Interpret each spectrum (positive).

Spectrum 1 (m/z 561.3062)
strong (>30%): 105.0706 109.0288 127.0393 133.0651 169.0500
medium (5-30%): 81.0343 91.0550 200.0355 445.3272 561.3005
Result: By mass alone: 169.0500 C8H9O4+, 127.0393 C6H7O3+, 109.0288 C6H5O2+. RT 5.4 min.

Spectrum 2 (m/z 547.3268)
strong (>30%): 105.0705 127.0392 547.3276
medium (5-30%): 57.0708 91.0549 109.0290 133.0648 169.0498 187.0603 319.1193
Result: By mass alone: 169.0498 C8H9O4+, 133.0648 C9H9O+, 127.0392 C6H7O3+, 109.0290 C6H5O2+, 105.0705 C8H9+. RT 5.5 min.

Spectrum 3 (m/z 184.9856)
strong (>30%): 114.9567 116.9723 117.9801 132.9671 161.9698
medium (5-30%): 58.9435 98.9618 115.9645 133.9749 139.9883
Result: Reads as inorganic or metal-containing ion. RT 5.4 min.

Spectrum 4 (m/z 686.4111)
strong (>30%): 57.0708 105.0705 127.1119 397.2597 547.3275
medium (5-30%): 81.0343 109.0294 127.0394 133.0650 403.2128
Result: By mass alone: 127.1119 C8H15O+, 127.0394 C6H7O3+, 105.0705 C8H9+. RT 5.3 min.

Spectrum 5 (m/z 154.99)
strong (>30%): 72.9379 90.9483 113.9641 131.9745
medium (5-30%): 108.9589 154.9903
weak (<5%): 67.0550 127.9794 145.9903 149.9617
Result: Reads as inorganic or metal-containing ion. RT 5.4 min.

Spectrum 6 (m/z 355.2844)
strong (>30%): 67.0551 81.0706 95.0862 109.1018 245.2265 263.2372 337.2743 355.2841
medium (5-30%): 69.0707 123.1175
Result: By mass alone: 123.1175 C9H15+, 109.1018 C8H13+, 95.0862 C7H11+. RT 5.4 min.

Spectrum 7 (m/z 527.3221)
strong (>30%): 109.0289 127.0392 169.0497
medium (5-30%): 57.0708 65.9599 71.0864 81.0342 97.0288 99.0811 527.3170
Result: By mass alone: 169.0497 C8H9O4+, 127.0392 C6H7O3+, 109.0289 C6H5O2+, 97.0288 C5H5O2+. RT 5.5 min.

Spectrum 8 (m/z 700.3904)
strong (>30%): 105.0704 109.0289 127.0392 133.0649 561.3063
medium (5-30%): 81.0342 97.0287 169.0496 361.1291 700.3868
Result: By mass alone: 127.0392 C6H7O3+, 109.0289 C6H5O2+, 105.0704 C8H9+, 97.0287 C5H5O2+. RT 5.4 min.

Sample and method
Listed for the study as a whole: Alternaria alternata, Alternaria chartarum, Alternaria tenuissima, Arthrinium phaeospermum
Instrument: Q Exactive Plus
Study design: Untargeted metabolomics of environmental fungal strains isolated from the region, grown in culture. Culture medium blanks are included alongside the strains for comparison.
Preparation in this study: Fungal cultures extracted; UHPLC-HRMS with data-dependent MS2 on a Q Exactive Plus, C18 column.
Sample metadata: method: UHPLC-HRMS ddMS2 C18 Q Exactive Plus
Project: environmental fungi dataset 01
Tags: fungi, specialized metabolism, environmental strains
